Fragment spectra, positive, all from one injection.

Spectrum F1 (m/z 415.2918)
70.065 | 794 [C4H8N+]
86.096 | 9999 [C5H12N+]
89.060 | 376
143.118 | 1305 [C7H15N2O+]
159.092 | 337
170.060 | 658 [C11H8NO+]
171.113 | 1344 [C8H15N2O2+]
229.155 | 655 [C11H21N2O3+]
245.186 | 837 [C12H25N2O3+]
284.196 | 599 [C14H26N3O3+]
[M+H]+ of C20H38N4O5; a weak lead is CC(C)CC(NC(=O)C(CC(C)C)NC(=O)C(NC(=O)C(C)N)C(C)C)C(=O)O or something close to it. Class: Polypeptides. Retention time: 2.3 min.

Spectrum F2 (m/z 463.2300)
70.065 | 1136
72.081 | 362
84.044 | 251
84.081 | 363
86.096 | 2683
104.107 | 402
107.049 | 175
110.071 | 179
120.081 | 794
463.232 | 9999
Fragments with one fitting formula: 120.081 C8H10N+, 110.071 C5H8N3+, 107.049 C7H7O+, 104.107 C5H14NO+, 86.096 C5H12N+, 84.081 C5H10N+, 84.044 C4H6NO+, 72.081 C4H10N+, 70.065 C4H8N+. Possible markers: 120.081 (phenylalanine immonium), 70.065 (proline immonium). Tentative formulas, best first: C21H31N6O6+ 0.15. Retention time: 2.5 min.

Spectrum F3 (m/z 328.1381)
85.028 | 4204 [C4H5O2+]
86.096 | 1064 [C5H12N+]
89.060 | 1666 [C4H9O2+]
94.065 | 2561 [C6H8N+]
138.055 | 2749 [C7H8NO2+]
144.044 | 1645 [C9H6NO+]
162.055 | 2339 [C9H8NO2+]
166.086 | 9999 [C9H12NO2+]
178.086 | 1549 [C10H12NO2+]
208.097 | 2099 [C11H14NO3+]
[M+H]+ of C15H21NO7; a weak lead is CCOC(=O)c1ccc(NC2OC(CO)C(O)C(O)C2O)cc1 or something close to it. Retention time: 2.1 min.
Possible structures for C15H21NO7 [M+H]+ (probability): 28% CCOC(=O)c1ccc(NC2OC(CO)C(O)C(O)C2O)cc1; 7% CCOC(=O)c1ccc(NC2(CO)OC(CO)C(O)C2O)cc1; 65% none of these

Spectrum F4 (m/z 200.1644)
74.097 | 1390 [C4H12N+]
112.112 | 4067 [C7H14N+ loss of C4H8O2]
128.951 | 5209
135.945 | 1955
146.961 | 3693
153.956 | 1434
158.961 | 1518
181.134 | 1753
182.154 | 9999 [C11H20NO+ loss of H2O]
200.164 | 3720 [C11H22NO2+ precursor]
C11H22NO2+; most likely C11H21NO2 as [M+H]+. No structure assigned. A better scan would help confirm this. Retention time: 2.4 min.
Possible structures (probability): 23% 11-iminoundecanoic acid, N=CCCCCCCCCCC(=O)O as [M+H]+; 7% 11-amino-10-hydroxyundecanoic acid, NCC(O)CCCCCCCCC(=O)O as [M+H-H2O]+; 70% none of these

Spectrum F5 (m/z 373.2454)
70.065 | 2001 [C4H8N+]
86.096 | 9999 [C5H12N+]
89.060 | 1229
141.102 | 1104 [C7H13N2O+]
146.117 | 1677 [C7H16NO2+]
155.118 | 2147 [C8H15N2O+]
183.113 | 2186 [C9H15N2O2+]
200.139 | 9916 [C9H18N3O2+]
214.144 | 3144 [C11H20NO3+]
228.135 | 2059 [C10H18N3O3+]
Ion formula probably C17H33N4O5+. Retention time: 2.3 min.

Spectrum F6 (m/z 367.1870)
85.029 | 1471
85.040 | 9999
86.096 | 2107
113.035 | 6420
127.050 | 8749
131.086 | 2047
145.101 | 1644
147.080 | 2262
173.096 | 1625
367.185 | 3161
Tentative formulas, best first: C19H23N6O2+ 0.55; C18H27N2O6+ 0.26. If right, neutral C19H22N6O2, [M+H]+. If C19H23N6O2+: peaks explained: 173.096 C12H13O+, 147.080 C10H11O+, 145.101 C11H13+, 131.086 C10H11+, 127.050 C5H7N2O2+, 113.035 C4H5N2O2+, 86.096 C5H12N+, 85.040 C3H5N2O+, 85.029 C4H5O2+. Retention time: 2.4 min.

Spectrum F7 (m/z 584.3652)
70.065 | 9149 [C4H8N+]
72.081 | 704 [C4H10N+]
84.045 | 809 [C4H6NO+]
86.096 | 7201 [C5H12N+]
101.071 | 583 [C4H9N2O+]
197.128 | 578 [C10H17N2O2+]
215.139 | 1991 [C10H19N2O3+]
229.155 | 9999 [C11H21N2O3+]
243.133 | 1335 [C11H19N2O4+]
243.170 | 1629 [C12H23N2O3+]
Ion formula probably C28H50N5O8+. Retention time: 2.5 min.

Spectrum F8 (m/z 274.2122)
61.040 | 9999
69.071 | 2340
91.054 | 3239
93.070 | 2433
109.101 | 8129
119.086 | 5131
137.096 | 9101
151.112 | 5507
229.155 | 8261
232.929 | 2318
Precursor loses C2H7N to 229.155. Fragments with one fitting formula: 151.112 C10H15O+, 137.096 C9H13O+, 109.101 C8H13+. Tentative formulas, best first: C13H28N3O3+ 0.50. Retention time: 2.5 min.

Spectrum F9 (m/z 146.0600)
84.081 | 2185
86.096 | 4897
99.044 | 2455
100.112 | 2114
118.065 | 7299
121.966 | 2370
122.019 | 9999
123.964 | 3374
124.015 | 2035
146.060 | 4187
The ion is C9H8NO+. Some main peaks are unassigned, so the spectrum may be mixed. Retention time: 2.2 min.

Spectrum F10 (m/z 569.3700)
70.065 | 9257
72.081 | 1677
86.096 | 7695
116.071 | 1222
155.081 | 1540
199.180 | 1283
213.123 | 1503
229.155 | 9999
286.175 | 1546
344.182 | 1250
Fragments with one fitting formula: 155.081 C7H11N2O2+, 116.071 C5H10NO2+, 86.096 C5H12N+, 72.081 C4H10N+, 70.065 C4H8N+. Possible markers: 86.096 (leucine or isoleucine immonium), 70.065 (proline immonium). Retention time: 2.3 min.

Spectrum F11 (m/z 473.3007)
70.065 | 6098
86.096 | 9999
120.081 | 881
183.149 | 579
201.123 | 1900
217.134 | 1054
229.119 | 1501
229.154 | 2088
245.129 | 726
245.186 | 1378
Tentative formulas, best first: C27H41N2O5+ 0.66. If C27H41N2O5+: main product ions: 245.186 C12H25N2O3+, 245.129 C14H17N2O2+, 229.154 C11H21N2O3+, 229.119 C10H17N2O4+, 217.134 C13H17N2O+, 201.123 C9H17N2O3+, 183.149 C10H19N2O+, 120.081 C8H10N+, 86.096 C5H12N+, 70.065 C4H8N+. Retention time: 2.3 min.

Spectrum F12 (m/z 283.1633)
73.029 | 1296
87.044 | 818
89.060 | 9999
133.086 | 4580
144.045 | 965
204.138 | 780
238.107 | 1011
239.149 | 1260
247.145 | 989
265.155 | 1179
Fragments with one fitting formula: 133.086 C6H13O3+, 89.060 C4H9O2+, 87.044 C4H7O2+, 73.029 C3H5O2+. Possible markers: 133.086 (polyethylene glycol unit), 89.060 (polyethylene glycol unit). Retention time: 2.5 min.

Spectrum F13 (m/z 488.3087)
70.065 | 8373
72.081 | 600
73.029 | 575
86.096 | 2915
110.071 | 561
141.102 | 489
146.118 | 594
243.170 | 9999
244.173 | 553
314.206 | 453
Fragments with one fitting formula: 146.118 C7H16NO2+, 110.071 C5H8N3+, 86.096 C5H12N+, 73.029 C3H5O2+, 72.081 C4H10N+, 70.065 C4H8N+. Possible markers: 86.096 (leucine or isoleucine immonium), 70.065 (proline immonium). Retention time: 2.2 min.

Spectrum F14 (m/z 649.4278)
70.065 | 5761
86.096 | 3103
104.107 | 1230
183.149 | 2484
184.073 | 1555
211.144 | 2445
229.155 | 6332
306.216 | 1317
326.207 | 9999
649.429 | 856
Fragments with one fitting formula: 104.107 C5H14NO+, 86.096 C5H12N+, 70.065 C4H8N+. Possible markers: 70.065 (proline immonium). Retention time: 2.5 min.

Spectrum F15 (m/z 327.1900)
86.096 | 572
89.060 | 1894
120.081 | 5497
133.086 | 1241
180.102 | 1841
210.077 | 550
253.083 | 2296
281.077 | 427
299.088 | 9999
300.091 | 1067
Fragments with one fitting formula: 133.086 C6H13O3+, 120.081 C8H10N+, 89.060 C4H9O2+, 86.096 C5H12N+. Possible markers: 120.081 (phenylalanine immonium), 89.060 (polyethylene glycol unit). Retention time: 2.5 min.

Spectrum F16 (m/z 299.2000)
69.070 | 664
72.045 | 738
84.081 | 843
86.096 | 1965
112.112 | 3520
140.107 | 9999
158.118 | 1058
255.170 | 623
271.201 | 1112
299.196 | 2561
Fragments with one fitting formula: 112.112 C7H14N+, 86.096 C5H12N+, 84.081 C5H10N+, 72.045 C3H6NO+, 69.070 C5H9+. Possible markers: 86.096 (leucine or isoleucine immonium). Retention time: 2.5 min.

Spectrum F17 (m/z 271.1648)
99.055 | 1359 [C4H7N2O+]
119.085 | 1354 [C9H11+]
137.071 | 2462 [C7H9N2O+]
147.080 | 1871 [C10H11O+]
164.107 | 1235 [C10H14NO+]
207.113 | 7826 [C11H15N2O2+ loss of C2H8O2]
221.129 | 1483 [C12H17N2O2+ loss of CH6O2]
225.124 | 1290 [C11H17N2O3+ loss of C2H6O]
253.155 | 9999 [C13H21N2O3+ loss of H2O]
271.165 | 1704 [C13H23N2O4+ precursor]
C13H23N2O4+; most likely C13H22N2O4 as [M+H]+. No structure assigned. A better scan would help confirm this. Retention time: 2.5 min.
Possible structures for C13H22N2O4 [M+H]+ (probability): 7% CCCC=CC(=O)NC(C(=O)NCC(=O)O)C(C)C (in silico); 3% CCCC=CC(=O)NCC(=O)NC(C(=O)O)C(C)C (in silico); 90% none of these

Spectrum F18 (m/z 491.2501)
70.065 | 9999 [C4H8N+]
72.081 | 1484 [C4H10N+]
86.096 | 6508 [C5H12N+]
104.053 | 1244
116.071 | 1614 [C5H10NO2+]
120.081 | 3371 [C8H10N+]
201.123 | 1374 [C9H17N2O3+]
229.118 | 1285 [C10H17N2O4+]
229.155 | 4514 [C11H21N2O3+]
263.139 | 3737 [C14H19N2O3+]
C24H35N4O7+; most likely C24H34N4O7 as [M+H]+. No structure assigned. Retention time: 2.2 min.
Possible structures for C24H34N4O7 [M+H]+ (probability): 7% CCC(C)C(NC(=O)C(N)CC(=O)O)C(=O)N1CCCC1C(=O)NC(Cc1ccccc1)C(=O)O; 3% CC(C)CC(N)C(=O)NC(CC(=O)O)C(=O)N1CCCC1C(=O)NC(Cc1ccccc1)C(=O)O (in silico); 90% none of these

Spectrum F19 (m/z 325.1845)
70.065 | 431 [C4H8N+]
72.081 | 288 [C4H10N+]
83.021 | 617
86.096 | 560 [C5H12N+]
110.071 | 367 [C5H8N3+]
222.147 | 4577 [C11H21NNaO2+]
223.150 | 272
265.152 | 5790 [C12H22N2NaO3+ loss of CH4N2O]
266.155 | 348
325.184 | 9999 [C13H26N4NaO4+ precursor]
Ion formula probably C13H26N4NaO4+. Retention time: 2.4 min.

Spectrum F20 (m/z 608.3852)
70.065 | 9540
72.081 | 8446
86.096 | 9394
89.060 | 9999 [C4H9O2+]
120.081 | 4658
133.086 | 6918 [C6H13O3+]
201.123 | 5278
215.139 | 2776
229.118 | 5078
328.187 | 2605 [C17H28O6+•]
Ion formula probably C26H58NO14+. Retention time: 2.2 min.

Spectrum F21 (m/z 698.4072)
70.065 | 2355 [C4H8N+]
72.081 | 9999 [C4H10N+]
86.096 | 5273 [C5H12N+]
116.071 | 1977 [C5H10NO2+]
129.102 | 1543 [C6H13N2O+]
215.139 | 1451 [C10H19N2O3+]
229.119 | 1852
286.139 | 3344 [C12H20N3O5+]
385.208 | 3274
484.276 | 3418 [C22H38N5O7+]
C32H56N7O10+; most likely C32H55N7O10 as [M+H]+. No structure assigned. Retention time: 2.3 min.
Possible structures for C32H55N7O10 [M+H]+ (probability): 11% CCC(C)C(NC(=O)C(NC(N)=O)C(C)C)C(=O)NC(CC(C)C)C(=O)NC(CC(=O)O)C(=O)NC(C(=O)N1CCCC1C(=O)O)C(C)C (in silico); 89% none of these

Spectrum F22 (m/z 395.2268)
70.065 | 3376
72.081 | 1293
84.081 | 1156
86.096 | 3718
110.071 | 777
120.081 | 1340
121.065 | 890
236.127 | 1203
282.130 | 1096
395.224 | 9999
Fragments with one fitting formula: 121.065 C8H9O+, 120.081 C8H10N+, 110.071 C5H8N3+, 86.096 C5H12N+, 84.081 C5H10N+, 72.081 C4H10N+, 70.065 C4H8N+. Possible markers: 120.081 (phenylalanine immonium), 110.071 (histidine immonium), 86.096 (leucine or isoleucine immonium). Tentative formulas, best first: C19H31N4O5+ 0.41. Retention time: 2.3 min.

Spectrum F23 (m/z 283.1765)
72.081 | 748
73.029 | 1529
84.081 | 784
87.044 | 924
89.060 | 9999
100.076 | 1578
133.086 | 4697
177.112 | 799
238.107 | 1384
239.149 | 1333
Fragments with one fitting formula: 133.086 C6H13O3+, 100.076 C5H10NO+, 89.060 C4H9O2+, 84.081 C5H10N+, 73.029 C3H5O2+, 72.081 C4H10N+. Possible markers: 133.086 (polyethylene glycol unit), 89.060 (polyethylene glycol unit). Tentative formulas, best first: C13H23N4O3+ 0.16. Retention time: 2.5 min.

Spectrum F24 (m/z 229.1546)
61.040 | 3664
69.070 | 3881 [C5H9+]
70.065 | 9999 [C4H8N+]
85.040 | 2627 [C3H5N2O+]
86.096 | 3325 [C5H12N+]
128.107 | 2849 [C7H14NO+]
137.096 | 2473 [C9H13O+ loss of C2H8N2O2]
179.118 | 2820 [C10H15N2O+ loss of CH6O2]
197.129 | 6747 [C10H17N2O2+ loss of CH4O]
229.155 | 8378 [C11H21N2O3+ precursor]
C11H21N2O3+; most likely C11H20N2O3 as [M+H]+. No structure assigned. Retention time: 2.2 min.
Possible structures for C11H20N2O3 [M+H]+ (probability): 39% Desthiobiotin methyl ester, COC(=O)CCCCCC1NC(=O)NC1C; 61% none of these

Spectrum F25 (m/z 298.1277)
73.029 | 2951 [C3H5O2+]
87.044 | 1177 [C4H7O2+]
94.065 | 3442 [C6H8N+]
115.039 | 989 [C5H7O3+]
133.049 | 898 [C5H9O4+]
138.055 | 2900 [C7H8NO2+]
144.044 | 1656 [C9H6NO+]
162.055 | 1012 [C9H8NO2+]
166.086 | 9999 [C9H12NO2+]
190.086 | 805 [C11H12NO2+]
Tentatively CCOC(=O)c1ccc(NC2OCC(O)C(O)C2O)cc1 (C14H19NO6, [M+H]+). Retention time: 2.3 min.
Possible structures for C14H19NO6 [M+H]+ (probability): 67% CCOC(=O)c1ccc(NC2OCC(O)C(O)C2O)cc1; 33% none of these

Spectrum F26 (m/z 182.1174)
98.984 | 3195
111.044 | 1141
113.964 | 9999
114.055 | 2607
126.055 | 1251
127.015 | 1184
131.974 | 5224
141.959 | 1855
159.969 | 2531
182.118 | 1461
The ion is C10H16NO2+. A better scan would help confirm this. Some main peaks are unassigned, so the spectrum may be mixed. Retention time: 2.4 min.

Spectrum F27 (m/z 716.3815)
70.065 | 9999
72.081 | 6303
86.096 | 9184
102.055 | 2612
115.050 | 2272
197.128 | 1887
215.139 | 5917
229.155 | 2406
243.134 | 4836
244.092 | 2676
Fragments with one fitting formula: 115.050 C4H7N2O2+, 102.055 C4H8NO2+, 86.096 C5H12N+, 72.081 C4H10N+, 70.065 C4H8N+. Possible markers: 86.096 (leucine or isoleucine immonium), 70.065 (proline immonium). Retention time: 2.1 min.

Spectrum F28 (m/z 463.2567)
70.065 | 9999 [C4H8N+]
72.081 | 437 [C4H10N+]
86.096 | 2246 [C5H12N+]
116.071 | 625 [C5H10NO2+]
120.081 | 1382 [C8H10N+]
173.128 | 1525 [C8H17N2O2+]
207.113 | 554 [C11H15N2O2+]
229.155 | 3149 [C11H21N2O3+]
263.139 | 6005 [C14H19N2O3+]
264.141 | 442
C23H35N4O6+; most likely C23H34N4O6 as [M+H]+. No structure assigned. Retention time: 2.3 min.

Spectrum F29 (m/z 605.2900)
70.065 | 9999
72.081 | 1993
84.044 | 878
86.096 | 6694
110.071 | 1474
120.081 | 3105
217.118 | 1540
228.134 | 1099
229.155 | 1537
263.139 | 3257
Fragments with one fitting formula: 120.081 C8H10N+, 110.071 C5H8N3+, 86.096 C5H12N+, 84.044 C4H6NO+, 72.081 C4H10N+, 70.065 C4H8N+. Possible markers: 120.081 (phenylalanine immonium), 70.065 (proline immonium). Retention time: 2.1 min.

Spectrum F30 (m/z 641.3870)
70.065 | 6645 [C4H8N+]
72.081 | 1815 [C4H10N+]
86.096 | 9999 [C5H12N+]
185.165 | 3872 [C10H21N2O+]
187.108 | 2044 [C8H15N2O3+]
213.160 | 3073 [C11H21N2O2+]
215.139 | 9384 [C10H19N2O3+]
328.186 | 6703 [C15H26N3O5+]
399.260 | 2021
427.254 | 1261 [C20H35N4O6+]
C30H53N6O9+; most likely C30H52N6O9 as [M+H]+. No structure assigned. A better scan would help confirm this. Retention time: 2.1 min.

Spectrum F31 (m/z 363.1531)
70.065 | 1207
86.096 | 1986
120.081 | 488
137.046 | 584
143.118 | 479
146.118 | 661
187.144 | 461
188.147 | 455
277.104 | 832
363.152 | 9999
Fragments with one fitting formula: 146.118 C7H16NO2+, 143.118 C7H15N2O+, 137.046 C5H5N4O+, 120.081 C8H10N+, 86.096 C5H12N+, 70.065 C4H8N+. Possible markers: 120.081 (phenylalanine immonium), 70.065 (proline immonium). Retention time: 2.3 min.

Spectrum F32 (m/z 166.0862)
84.960 | 6952
94.065 | 521 [C6H8N+ loss of C3H4O2]
102.970 | 1750
120.081 | 1621 [C8H10N+ phenylalanine immonium]
120.981 | 922
138.055 | 9999 [C7H8NO2+ loss of C2H4]
139.058 | 330
143.997 | 447
166.086 | 6454 [C9H12NO2+ precursor]
Likely Phenylalanine, NC(Cc1ccccc1)C(=O)O (C9H11NO2, [M+H]+). A better scan would help confirm this. Retention time: 2.2 min.
Possible structures for C9H11NO2 [M+H]+ (probability): 77% Phenylalanine, NC(Cc1ccccc1)C(=O)O; 23% none of these

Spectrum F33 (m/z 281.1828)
70.066 | 773 [C4H8N+]
73.028 | 499 [C3H5O2+]
81.070 | 662 [C6H9+]
84.081 | 1272 [C5H10N+]
86.096 | 1163 [C5H12N+]
87.044 | 1055 [C4H7O2+]
109.065 | 845 [C7H9O+]
120.080 | 787 [C8H10N+]
147.080 | 502 [C10H11O+]
281.183 | 9999 [C13H26N2NaO3+ precursor]
C13H26N2NaO3+; most likely C13H26N2O3 as [M+Na]+. No structure assigned. Another ion of the same compound would help confirm this. Retention time: 2.2 min.

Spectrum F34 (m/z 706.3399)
70.065 | 7568 [C4H8N+]
86.096 | 3095 [C5H12N+]
120.081 | 3156 [C8H10N+]
131.081 | 1030 [C5H11N2O2+]
141.066 | 967 [C6H9N2O2+]
177.102 | 1554 [C10H13N2O+]
198.088 | 1290 [C8H12N3O3+]
229.155 | 9999 [C11H21N2O3+]
344.182 | 1644
478.193 | 1604 [C21H28N5O8+]
Ion formula probably C32H48N7O11+. Retention time: 2.3 min.
Possible structures (probability): 8% CC(C)CC(NC(=O)C(CC(=O)O)NC(=O)C(Cc1ccccc1)NC(=O)C(CO)NC(=O)C1CCCN1)C(=O)NC(CCC(N)=O)C(=O)O as [M+H]+; 5% CC(C)CC1NC(=O)C(Cc2ccccc2)NC(=O)C2CCCN2C(=O)C(CC(=O)O)NC(=O)C(C(C)O)NC(=O)C(CC(=O)O)NC1=O as [M+NH4]+; 5% CC(C)CC1NC(=O)C(CC(=O)O)NC(=O)C2CCCN2C(=O)C(Cc2ccccc2)NC(=O)C(C(C)O)NC(=O)C(CC(=O)O)NC1=O as [M+NH4]+; 4% CC(C)CC(NC(=O)C(CC(=O)O)NC(=O)C1CCCN1C(=O)C(NC(=O)C(CC(N)=O)NC(=O)C(N)Cc1ccccc1)C(C)O)C(=O)O as [M+H]+ (in silico); 78% none of these

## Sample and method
Source given for the study: environmental samples
Mass spectrometer: Q Exactive
Preparation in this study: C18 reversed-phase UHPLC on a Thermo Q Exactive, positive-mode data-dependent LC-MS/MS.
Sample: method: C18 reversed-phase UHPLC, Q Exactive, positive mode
Data set: EMP 500 Metabolomics
Repository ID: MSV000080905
